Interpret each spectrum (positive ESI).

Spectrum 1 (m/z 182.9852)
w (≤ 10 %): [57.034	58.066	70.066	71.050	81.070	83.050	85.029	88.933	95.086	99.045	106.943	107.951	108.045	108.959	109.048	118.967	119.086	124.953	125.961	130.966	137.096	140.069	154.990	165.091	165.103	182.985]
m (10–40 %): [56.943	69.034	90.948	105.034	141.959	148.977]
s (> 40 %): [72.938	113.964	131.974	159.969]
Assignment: Reads as iron adduct ion (FeC5H7N2O2+). A better scan would help confirm this. Observed at 4.9 min.

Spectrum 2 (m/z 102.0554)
w (≤ 10 %): [56.050 [C3H6N+ loss of CH2O2]	58.066	60.045 [C2H6NO+ loss of C2H2O]	74.061 [C3H8NO+ loss of CO]	87.068	88.024]
m (10–40 %): [56.966	57.034 [C3H5O+ loss of CH3NO]	79.019	84.045 [C4H6NO+ loss of H2O]	102.055 [C4H8NO2+ precursor]]
s (> 40 %): [85.029 [C4H5O2+ loss of NH3]]
Assignment: C4H8NO2+; most likely C4H7NO2 as [M+H]+. No structure assigned. Observed at 4.9 min.
Chance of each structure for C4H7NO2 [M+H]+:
- 0.27 Acetoacetamide, CC(=O)CC(N)=O
- 0.73 something else

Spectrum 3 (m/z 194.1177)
w (≤ 10 %): [80.050	82.934	107.049 [C7H7O+ loss of C4H9NO]	108.961	120.081	141.970	170.973]
m (10–40 %): [58.066 [C3H8N+]	110.060 [C6H8NO+ loss of C5H8O]	111.064	152.071 [C8H10NO2+ loss of C3H6]]
s (> 40 %): [135.044 [C8H7O2+ loss of C3H9N]	153.074	194.117 [C11H16NO2+ precursor]]
Assignment: C11H16NO2+; most likely C11H15NO2 as [M+H]+. No structure assigned. Observed at 4.9 min.

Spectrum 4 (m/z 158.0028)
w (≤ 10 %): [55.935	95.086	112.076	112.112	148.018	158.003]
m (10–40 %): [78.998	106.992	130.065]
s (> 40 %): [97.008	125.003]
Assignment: Formula: undetermined. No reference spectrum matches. Observed at 5.0 min.

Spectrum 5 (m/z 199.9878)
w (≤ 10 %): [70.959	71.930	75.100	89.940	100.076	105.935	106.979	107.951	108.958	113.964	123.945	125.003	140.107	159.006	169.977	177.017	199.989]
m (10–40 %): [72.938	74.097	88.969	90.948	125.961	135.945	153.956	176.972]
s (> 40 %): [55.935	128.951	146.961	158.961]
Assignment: Reads as inorganic or metal-containing ion. Observed at 5.0 min.

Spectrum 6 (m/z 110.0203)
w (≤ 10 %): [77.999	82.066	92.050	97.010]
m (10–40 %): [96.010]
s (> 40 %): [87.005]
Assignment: Reads as magnesium adduct ion (MgC2H4N3O+). Observed at 5.0 min.

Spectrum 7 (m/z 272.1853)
w (≤ 10 %): [55.055 [C4H7+]	58.066	79.055	81.034	93.070 [C7H9+]	95.086 [C7H11+]	121.101 [C9H13+]	140.016	166.032	208.043	209.165]
m (10–40 %): [100.112 [C6H14N+]	227.175]
s (> 40 %): [88.076 [C4H10NO+]	272.185 [C14H26NO4+ precursor]]
Assignment: Best ion formula, uncertain: C14H26NO4+. Observed at 5.0 min.

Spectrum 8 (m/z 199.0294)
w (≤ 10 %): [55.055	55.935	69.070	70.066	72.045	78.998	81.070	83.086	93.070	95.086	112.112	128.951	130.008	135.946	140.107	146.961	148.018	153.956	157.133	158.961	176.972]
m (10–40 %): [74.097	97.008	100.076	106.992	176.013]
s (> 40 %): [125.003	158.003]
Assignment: Formula: undetermined. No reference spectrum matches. Observed at 5.0 min.

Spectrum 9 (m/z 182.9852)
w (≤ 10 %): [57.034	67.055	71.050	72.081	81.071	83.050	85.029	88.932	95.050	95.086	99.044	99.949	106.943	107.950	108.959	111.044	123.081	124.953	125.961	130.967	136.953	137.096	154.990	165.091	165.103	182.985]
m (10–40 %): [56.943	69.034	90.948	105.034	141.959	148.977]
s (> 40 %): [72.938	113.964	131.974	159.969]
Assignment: Reads as inorganic or metal-containing ion. A better scan would help confirm this. Observed at 5.0 min.

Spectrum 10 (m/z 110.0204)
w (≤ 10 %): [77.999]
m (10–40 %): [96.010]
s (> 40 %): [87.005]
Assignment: Reads as magnesium adduct ion (MgC2H4N3O+). Observed at 5.1 min.

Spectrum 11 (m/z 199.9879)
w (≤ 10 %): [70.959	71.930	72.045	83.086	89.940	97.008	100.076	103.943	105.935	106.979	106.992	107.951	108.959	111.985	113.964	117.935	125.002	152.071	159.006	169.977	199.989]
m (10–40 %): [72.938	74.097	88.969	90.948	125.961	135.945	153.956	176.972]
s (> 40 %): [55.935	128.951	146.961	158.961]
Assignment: Reads as inorganic or metal-containing ion. Observed at 5.1 min.

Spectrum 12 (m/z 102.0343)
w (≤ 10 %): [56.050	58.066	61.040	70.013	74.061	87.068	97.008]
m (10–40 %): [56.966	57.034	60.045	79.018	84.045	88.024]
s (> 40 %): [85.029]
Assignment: Formula: undetermined. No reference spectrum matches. Observed at 5.1 min.

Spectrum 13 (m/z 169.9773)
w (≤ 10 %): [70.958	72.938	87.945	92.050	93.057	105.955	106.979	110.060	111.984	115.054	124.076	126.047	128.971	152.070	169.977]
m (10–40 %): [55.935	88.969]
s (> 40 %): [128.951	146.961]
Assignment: Reads as inorganic or metal-containing ion. Observed at 5.1 min.

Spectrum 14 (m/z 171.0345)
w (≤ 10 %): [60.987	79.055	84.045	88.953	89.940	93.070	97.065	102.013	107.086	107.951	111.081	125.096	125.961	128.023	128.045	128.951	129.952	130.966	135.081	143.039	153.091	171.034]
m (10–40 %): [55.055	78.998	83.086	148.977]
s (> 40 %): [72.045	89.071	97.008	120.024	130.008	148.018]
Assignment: Formula: undetermined. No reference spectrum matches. Observed at 5.1 min.

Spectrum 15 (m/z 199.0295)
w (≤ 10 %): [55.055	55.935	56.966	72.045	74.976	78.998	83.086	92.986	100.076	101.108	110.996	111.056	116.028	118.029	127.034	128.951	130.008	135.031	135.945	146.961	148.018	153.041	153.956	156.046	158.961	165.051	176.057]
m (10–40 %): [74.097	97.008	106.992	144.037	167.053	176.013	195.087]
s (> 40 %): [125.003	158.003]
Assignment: Formula: undetermined. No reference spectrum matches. Observed at 5.1 min.

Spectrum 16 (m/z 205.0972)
w (≤ 10 %): [130.065	132.081 [C9H10N+ loss of C2H3NO2]	143.073	159.091 [C10H11N2+ tryptophan immonium]	170.060	205.097 [C11H13N2O2+ precursor]]
m (10–40 %): [118.065 [C8H8N+ loss of C3H5NO2]	144.081 [C10H10N+ loss of CH3NO2]]
s (> 40 %): [146.060 [C9H8NO+ loss of C2H5NO]	188.070 [C11H10NO2+ loss of NH3]]
Assignment: Likely Tryptophan, NC(Cc1c[nH]c2ccccc12)C(=O)O (C11H12N2O2, [M+H]+). Likely class: Indoles and derivatives. Observed at 5.1 min.
Chance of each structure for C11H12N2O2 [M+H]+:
- 0.84 Tryptophan, NC(Cc1c[nH]c2ccccc12)C(=O)O
- 0.16 something else

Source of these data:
Source: Homo sapiens
Study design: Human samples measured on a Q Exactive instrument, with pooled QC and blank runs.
Method: Q Exactive
Project: data grenoble-08-06-2020-blabla
